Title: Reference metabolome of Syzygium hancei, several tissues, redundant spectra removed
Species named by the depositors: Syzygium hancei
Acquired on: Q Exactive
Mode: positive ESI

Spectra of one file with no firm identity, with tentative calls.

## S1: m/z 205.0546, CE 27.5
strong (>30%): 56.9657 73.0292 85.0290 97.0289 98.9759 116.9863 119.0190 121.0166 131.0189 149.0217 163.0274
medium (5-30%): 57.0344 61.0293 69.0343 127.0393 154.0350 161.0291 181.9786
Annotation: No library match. Formula: undetermined. Fragments with one fitting formula: 127.0393 C6H7O3+, 97.0289 C5H5O2+, 85.0290 C4H5O2+.

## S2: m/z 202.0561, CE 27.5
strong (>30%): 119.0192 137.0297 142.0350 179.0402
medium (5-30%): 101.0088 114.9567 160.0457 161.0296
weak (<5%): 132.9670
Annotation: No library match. Formula: undetermined. Precursor loses C2H2O to 160.0457, C2H4O2 to 142.0350.

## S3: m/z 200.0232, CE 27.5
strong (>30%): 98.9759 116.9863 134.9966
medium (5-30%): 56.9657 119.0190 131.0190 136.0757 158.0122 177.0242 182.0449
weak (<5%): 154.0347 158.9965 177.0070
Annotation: Reads as inorganic or metal-containing ion. Confidence 0.80.

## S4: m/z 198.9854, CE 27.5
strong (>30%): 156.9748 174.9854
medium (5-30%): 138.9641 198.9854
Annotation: Reads as inorganic or metal-containing ion. Confidence 0.80.

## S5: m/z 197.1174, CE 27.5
strong (>30%): 107.0860 [C8H11+ loss of C3H6O3] 133.1014 [C10H13+ loss of CH2O2 + H2O] 179.1068 [C11H15O2+ loss of H2O] 197.1173 [precursor]
medium (5-30%): 70.9587 91.0548 [C7H7+] 93.0705 [C7H9+] 105.0703 [C8H9+ loss of C3H8O3] 119.0859 [C9H11+ loss of C2H6O3] 121.1015 [C9H13+ loss of C2H4O3] 132.9585 149.0963 [C10H13O+ loss of CH4O2] 150.9691 151.1119 [C10H15O+ loss of CH2O2] 155.9743 161.0962 [C11H13O+ loss of 2 H2O] 167.1069 [C10H15O2+ loss of CH2O] 173.9849
Annotation: Likely Loliolide, CC1(C)CC(O)CC2(C)OC(=O)C=C12 (C11H16O3, [M+H]+). Confidence 0.73.
Chance of each structure for C11H16O3 [M+H]+: Loliolide, CC1(C)CC(O)CC2(C)OC(=O)C=C12 73%; CC1C2CC(C1CO)C1C(=O)OCC21 5%; not listed 22%

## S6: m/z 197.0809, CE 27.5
strong (>30%): 151.0391 [C8H7O3+ loss of C2H6O]
medium (5-30%): 73.0292 [C3H5O2+] 125.0600 [C7H9O2+ loss of C3H4O2] 132.9584 150.9690 173.9850 179.0704 [C10H11O3+ loss of H2O] 197.0809 [precursor]
weak (<5%): 70.9586 91.0548 [C7H7+] 137.0598 [C8H9O2+ loss of C2H4O2] 141.0548 [C7H9O3+ loss of C3H4O] 155.9744
Annotation: Tentatively beta-Hydroxypropiovanillone, COc1cc(C(=O)CCO)ccc1O (C10H12O4, [M+H]+). Class: Organooxygen compounds. Confidence 0.62.
Chance of each structure for C10H12O4 [M+H]+: beta-Hydroxypropiovanillone, COc1cc(C(=O)CCO)ccc1O 62%; not listed 38%

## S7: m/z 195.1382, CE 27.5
strong (>30%): 79.0550 [C6H7+] 91.0548 [C7H7+] 93.0705 [C7H9+] 107.0496 [C7H7O+ loss of C5H12O] 121.0651 [C8H9O+ loss of C4H10O] 135.0806 [C9H11O+ loss of C3H8O] 163.0756 177.0548 195.1381 [precursor]
medium (5-30%): 81.0706 [C6H9+] 105.0703 [C8H9+ loss of C4H10O2] 107.0860 [C8H11+ loss of C4H8O2] 119.0860 [C9H11+ loss of C3H8O2] 135.1170 [C10H15+ loss of C2H4O2] 145.0286 151.0755 [C9H11O2+ loss of C3H8] 163.0392 177.1274 [C12H17O+ loss of H2O]
Annotation: Likely formula C12H18O2 ([M+H]+, ion C12H19O2+). Confidence 0.85.
Chance of each structure for C12H18O2 [M+H]+: C=C(C)C1CC=C(C)C(OC(C)=O)C1 38%; Sedanolide, CCCCC1OC(=O)C2=CCCCC21 5%; not listed 57%

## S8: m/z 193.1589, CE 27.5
strong (>30%): 67.0551 [C5H7+] 91.0548 [C7H7+] 99.0810 [C6H11O+ loss of C7H10] 105.0704 [C8H9+ loss of C5H12O] 109.1016 [C8H13+ loss of C5H8O] 133.0650 133.1014 [C10H13+ loss of C3H8O] 135.1170 [C10H15+ loss of C3H6O] 161.0600 193.1590 [precursor]
medium (5-30%): 79.0550 [C6H7+] 81.0706 [C6H9+] 85.0655 [C5H9O+] 93.0704 [C7H9+] 95.0862 [C7H11+ loss of C6H10O] 107.0858 [C8H11+ loss of C5H10O] 119.0859 [C9H11+ loss of C4H10O] 137.0963 [C9H13O+ loss of C4H8]
Annotation: Likely formula C13H20O ([M+H]+, ion C13H21O+). Confidence 0.74.
Chance of each structure for C13H20O [M+H]+: Ionone, CC(=O)C=CC1C(C)=CCCC1(C)C 13%; pseudoionone, CC(=O)C=CC=C(C)CCC=C(C)C 13%; Edulan II, CC1CC=C2C(C)(C)CC=CC2(C)O1 3%; not listed 71%

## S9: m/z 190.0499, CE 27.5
strong (>30%): 162.0551 [C9H8NO2+ loss of CO] 190.0500 [precursor]
Annotation: Tentatively Kynurenic acid, O=C(O)c1cc(=O)c2ccccc2[nH]1 (C10H7NO3, [M+H]+). Confidence 0.65.
Chance of each structure for C10H7NO3 [M+H]+: Kynurenic acid, O=C(O)c1cc(=O)c2ccccc2[nH]1 65%; 8-hydroxy-2-quinolinecarboxylic acid, O=C(O)c1ccc2cccc(O)c2n1 5%; not listed 30%

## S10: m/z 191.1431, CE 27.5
strong (>30%): 191.1431 [precursor]
medium (5-30%): 69.0343 [C4H5O+] 69.0707 [C5H9+] 83.0498 [C5H7O+] 91.0549 [C7H7+] 93.0705 [C7H9+ loss of C6H10O] 105.0704 [C8H9+ loss of C5H10O] 107.0860 [C8H11+ loss of C5H8O] 119.0858 [C9H11+ loss of C4H8O] 121.0651 [C8H9O+ loss of C5H10] 121.1015 [C9H13+ loss of C4H6O] 131.0857 [C10H11+ loss of C3H8O] 133.1013 [C10H13+ loss of C3H6O] 135.0805 [C9H11O+ loss of C4H8] 145.1012 [C11H13+ loss of C2H6O] 158.1091 [C12H14+•] 161.0963 [C11H13O+ loss of C2H6] 173.1327 [C13H17+ loss of H2O]
Annotation: Likely formula C13H18O ([M+H]+, ion C13H19O+). Class: Organooxygen compounds. Confidence 0.72.
Chance of each structure for C13H18O [M+H]+: 4-[(E)-but-2-enylidene]-3,5,5-trimethylcyclohex-2-en-1-one, CC=CC=C1C(C)=CC(=O)CC1(C)C 28%; Damascenone, CC=CC(=O)C1=C(C)C=CCC1(C)C 26%; 1,5,9-trimethylbicyclo[4.3.1]deca-4,8-dien-3-one, CC1=CC(=O)CC2(C)CC1CC=C2C 4%; 4,8,8a-trimethyl-1,4a,5,6-tetrahydronaphthalen-2-one, CC1=CC(=O)CC2(C)C(C)=CCCC12 4%; 5,5,7-trimethyl-3,4,4a,6-tetrahydronaphthalen-2-one, CC1=CC2=CC(=O)CCC2C(C)(C)C1 3%; not listed 35%

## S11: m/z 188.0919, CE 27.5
strong (>30%): 83.0498 [C5H7O+] 100.0762 [C5H10NO+ loss of C3H4O3] 101.0602 [C5H9O2+ loss of C3H5NO2] 142.0863 [C7H12NO2+ loss of CH2O2] 146.0812 [C6H12NO3+ loss of C2H2O] 188.0918 [precursor]
medium (5-30%): 55.0551 [C4H7+] 56.0504 [C3H6N+] 57.0344 [C3H5O+] 60.0452 [C2H6NO+] 67.0550 [C5H7+] 70.0295 [C3H4NO+] 82.0658 [C5H8N+] 84.0450 [C4H6NO+] 114.0917 [C6H12NO+ loss of C2H2O3] 128.0343 [C5H6NO3+ loss of C3H8O] 129.0547 [C6H9O3+ loss of C2H5NO] 142.1225
Annotation: Likely formula C8H13NO4 ([M+H]+, ion C8H14NO4+). Confidence 0.90.
Chance of each structure for C8H13NO4 [M+H]+: 5-(acetamidomethyl)oxolane-2-carboxylic acid, CC(=O)NCC1CCC(C(=O)O)O1 8%; 6-acetamido-2-oxohexanoic acid, CC(=O)NCCCCC(=O)C(=O)O 4%; not listed 88%

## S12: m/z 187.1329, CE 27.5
strong (>30%): 81.0706 [C6H9+]
medium (5-30%): 55.0551 [C4H7+] 67.0550 [C5H7+] 69.0707 [C5H9+] 71.0499 [C4H7O+] 79.0549 [C6H7+] 83.0499 [C5H7O+] 88.0222 107.0859 [C8H11+ loss of C2H8O3] 109.1016 [C8H13+ loss of C2H6O3] 111.1173 [C8H15+ loss of C2H4O3] 123.1172 [C9H15+ loss of CH2O2 + H2O] 127.0391 139.1118 [C9H15O+ loss of CH4O2] 151.1118 [C10H15O+ loss of 2 H2O] 155.0339 159.1170 172.0884
Annotation: Likely formula C10H18O3 ([M+H]+, ion C10H19O3+). Confidence 0.78.

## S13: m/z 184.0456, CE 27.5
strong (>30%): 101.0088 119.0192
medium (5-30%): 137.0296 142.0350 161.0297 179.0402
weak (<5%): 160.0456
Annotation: Likely magnesium adduct ion: MgC6H10NO4+. Confidence 0.63.

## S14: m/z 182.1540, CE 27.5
strong (>30%): 58.0296 [C2H4NO+] 69.0707 [C5H9+] 109.1016 [C8H13+ loss of C3H7NO] 182.1542 [precursor]
medium (5-30%): 67.0551 [C5H7+] 81.0706 [C6H9+] 84.0814 [C5H10N+ loss of C6H10O] 93.0705 [C7H9+ loss of C4H11NO] 95.0861 [C7H11+ loss of C4H9NO] 105.0704 [C8H9+ loss of C3H11NO] 107.0860 [C8H11+ loss of C3H9NO] 114.0917 [C6H12NO+ loss of C5H8] 126.0915 [C7H12NO+ loss of C4H8] 133.1013 [C10H13+ loss of CH7NO] 135.1170 [C10H15+ loss of CH5NO] 138.1278 [C9H16N+ loss of C2H4O] 151.1119 [C10H15O+ loss of CH5N] 153.1275 [C10H17O+ loss of CH3N]
Annotation: Likely formula C11H19NO ([M+H]+, ion C11H20NO+). Confidence 0.84.

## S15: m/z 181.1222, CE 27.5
strong (>30%): 107.0860 [C8H11+ loss of C3H6O2] 135.1169 [C10H15+ loss of CH2O2] 181.1223 [precursor]
medium (5-30%): 79.0550 [C6H7+] 81.0706 [C6H9+] 93.0705 [C7H9+ loss of C4H8O2] 95.0861 [C7H11+ loss of C4H6O2] 98.9759 121.0651 [C8H9O+ loss of C3H8O] 121.1015 [C9H13+ loss of C2H4O2] 139.0754 [C8H11O2+ loss of C3H6] 145.1012 [C11H13+ loss of 2 H2O] 163.1118 [C11H15O+ loss of H2O]
weak (<5%): 59.0500 [C3H7O+] 91.0548 [C7H7+ loss of C4H10O2] 105.0704 [C8H9+ loss of C3H8O2] 119.0858 [C9H11+ loss of C2H6O2] 123.0809 [C8H11O+ loss of C3H6O]
Annotation: Likely Dihydroactinidiolide, CC1(C)CCCC2(C)OC(=O)C=C12 (C11H16O2, [M+H]+). Class: Benzofurans. Confidence 0.83.
Chance of each structure for C11H16O2 [M+H]+: Dihydroactinidiolide, CC1(C)CCCC2(C)OC(=O)C=C12 83%; not listed 17%

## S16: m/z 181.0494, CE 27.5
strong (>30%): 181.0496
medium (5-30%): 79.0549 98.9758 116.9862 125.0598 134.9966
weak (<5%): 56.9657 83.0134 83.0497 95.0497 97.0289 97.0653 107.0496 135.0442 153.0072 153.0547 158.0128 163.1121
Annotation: Tentative composition C9H9O4+.

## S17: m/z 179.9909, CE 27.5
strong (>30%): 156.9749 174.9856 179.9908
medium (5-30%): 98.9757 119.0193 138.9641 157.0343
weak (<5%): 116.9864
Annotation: Reads as inorganic or metal-containing ion. Confidence 0.80.

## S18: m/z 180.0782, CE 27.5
strong (>30%): 91.0548 119.0495 120.0574 137.0598 147.0442 165.0549 180.0784
medium (5-30%): 85.0291 103.0549 105.0340 106.0736 131.0493 133.0287 134.1050 148.0519 149.0598 161.0596 163.0751
Annotation: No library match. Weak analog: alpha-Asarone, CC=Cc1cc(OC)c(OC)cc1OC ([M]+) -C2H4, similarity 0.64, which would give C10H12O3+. Tentative formulas, best first: C6H15NO3P+, score 0.69. The first would be C6H14NO3P as [M+H]+. Precursor loses CH4O to 148.0519, C2H4O2 to 120.0574.

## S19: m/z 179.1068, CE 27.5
strong (>30%): 91.0548 [C7H7+ loss of C4H8O2] 105.0704 [C8H9+ loss of C3H6O2] 133.1014 [C10H13+ loss of CH2O2]
medium (5-30%): 67.0551 [C5H7+] 79.0550 [C6H7+] 81.0706 [C6H9+ loss of C5H6O2] 93.0705 [C7H9+ loss of C4H6O2] 95.0498 [C6H7O+ loss of C5H8O] 95.0861 [C7H11+ loss of C4H4O2] 107.0860 [C8H11+ loss of C3H4O2] 109.0651 [C7H9O+ loss of C4H6O] 119.0495 [C8H7O+ loss of C3H8O] 119.0859 [C9H11+ loss of C2H4O2] 123.0807 [C8H11O+ loss of C3H4O] 137.0598 [C8H9O2+ loss of C3H6] 147.0442 161.0963 [C11H13O+ loss of H2O] 179.1066 [precursor]
Annotation: Likely formula C11H14O2 ([M+H]+, ion C11H15O2+). Confidence 0.75.
Chance of each structure: Loliolide, CC1(C)CC(O)CC2(C)OC(=O)C=C12 as [M+H-H2O]+ 19%; 4a,7-dimethyl-6,8a-dihydro-5H-chromen-2-one, CC1=CC2OC(=O)C=CC2(C)CC1 as [M+H]+ 4%; not listed 77%

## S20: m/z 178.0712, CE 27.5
strong (>30%): 102.0554 [C4H8NO2+ loss of C2H4O3] 132.0657 [C5H10NO3+ loss of CH2O2] 173.0297 178.0713 [precursor]
medium (5-30%): 56.9657 60.0453 [C2H6NO+] 68.0503 [C4H6N+] 69.0343 [C4H5O+] 72.0451 [C3H6NO+] 96.0450 [C5H6NO+ loss of CH6O4] 114.0554 [C5H8NO2+ loss of CH2O2 + H2O] 131.0192 132.0201 136.9312 154.9417 155.0191 160.0609 [C6H10NO4+ loss of H2O] 172.9525
Annotation: Likely formula C6H11NO5 ([M+H]+, ion C6H12NO5+). Class: Carboxylic acids and derivatives. Confidence 0.84.

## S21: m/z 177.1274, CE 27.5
strong (>30%): 177.1275 [precursor]
medium (5-30%): 83.0498 [C5H7O+ loss of C7H10] 93.0705 [C7H9+ loss of C5H8O] 97.0654 [C6H9O+ loss of C6H8] 107.0860 [C8H11+ loss of C4H6O] 119.0858 [C9H11+ loss of C3H6O] 145.0285 159.1170 [C12H15+ loss of H2O] 162.1042 [C11H14O+•]
weak (<5%): 91.0548 [C7H7+ loss of C5H10O] 95.0861 [C7H11+ loss of C5H6O] 98.9848 117.0338 117.0704 [C9H9+ loss of C3H8O] 121.0649 [C8H9O+ loss of C4H8] 131.0859 [C10H11+ loss of C2H6O] 133.1013 [C10H13+ loss of C2H4O] 147.0805 [C10H11O+ loss of C2H6]
Annotation: Likely formula C12H16O ([M+H]+, ion C12H17O+). Class: Organooxygen compounds. Confidence 0.87.
Chance of each structure for C12H16O [M+H]+: 4a,5-dimethyl-3,4,7,8-tetrahydronaphthalen-2-one, CC1=CCCC2=CC(=O)CCC12C 11%; not listed 89%

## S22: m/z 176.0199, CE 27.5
strong (>30%): 53.0395 [C4H5+] 85.0113 [C4H5S+ loss of C2H5NOS] 87.0269 [C4H7S+ loss of C2H3NOS] 96.0449 [C5H6NO+ loss of CH4S2] 103.0216 [C4H7OS+ loss of C2H3NS] 112.0219 [C5H6NS+ loss of CH4OS] 130.0652 176.0201 [precursor]
medium (5-30%): 55.0551 [C4H7+] 61.0116 [C2H5S+] 62.9907 [CH3OS+] 65.0064 [CH5OS+] 68.0503 [C4H6N+] 69.0343 [C4H5O+] 71.9911 [C2H2NS+] 101.0423 [C5H9S+ loss of CHNOS] 117.0362 [C5H9OS+ loss of CHNS] 145.0287
Annotation: Tentatively 1-Methylsulfinylbutenyl isothiocyante, C[S+]([O-])C=CCCN=C=S (C6H9NOS2, [M+H]+). Confidence 0.66.
Chance of each structure for C6H9NOS2 [M+H]+: 1-Methylsulfinylbutenyl isothiocyante, C[S+]([O-])C=CCCN=C=S 66%; not listed 34%

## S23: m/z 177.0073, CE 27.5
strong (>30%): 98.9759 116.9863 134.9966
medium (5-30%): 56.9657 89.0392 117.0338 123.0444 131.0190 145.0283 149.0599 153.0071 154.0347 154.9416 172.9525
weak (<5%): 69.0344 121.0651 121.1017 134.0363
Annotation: Likely calcium adduct ion: CaC4H9O5+. Confidence 0.76.

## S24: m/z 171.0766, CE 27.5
strong (>30%): 96.0687 125.0712 [C6H9N2O+ loss of CH2O2] 171.0765 [precursor]
medium (5-30%): 56.9657 81.0341 [C5H5O+ loss of C2H6N2O2] 85.0767 [C4H9N2+ loss of C3H2O3] 95.0609 [C5H7N2+ loss of C2H4O3] 97.0766 [C5H9N2+ loss of C2H2O3] 98.9759 101.0088 110.9758 111.0445 [C6H7O2+ loss of CH4N2O] 116.9862 119.0191 128.9861 137.0292 139.0388 146.9966
Annotation: Tentative composition C7H11N2O3+. This spectrum alone may not be enough to confirm it. Confidence 0.83.
Chance of each structure for C7H10N2O3 [M+H]+: 1-methyl-5-imidazolelactic acid, Cn1cncc1CC(O)C(=O)O 40%; 2-hydroxy-3-(1-methylimidazol-4-yl)propanoic acid, Cn1cnc(CC(O)C(=O)O)c1 5%; not listed 55%

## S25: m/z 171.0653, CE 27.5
strong (>30%): 111.0445 [C6H7O2+ loss of C2H4O2] 139.0391 [C7H7O3+ loss of CH4O]
medium (5-30%): 65.0394 [C5H5+] 68.9979 [C3HO2+] 81.0342 [C5H5O+ loss of C3H6O3] 83.0499 [C5H7O+ loss of C3H4O3] 93.0341 [C6H5O+ loss of C2H6O3] 107.0132 109.0289 [C6H5O2+ loss of C2H6O2] 121.0399 125.0237 [C6H5O3+ loss of C2H6O] 127.0393 [C6H7O3+ loss of C2H4O] 153.0184
weak (<5%): 55.0187 [C3H3O+] 55.0551 [C4H7+] 72.0451 171.0654 [precursor]
Annotation: Likely formula C8H10O4 ([M+H]+, ion C8H11O4+). Confidence 0.89.
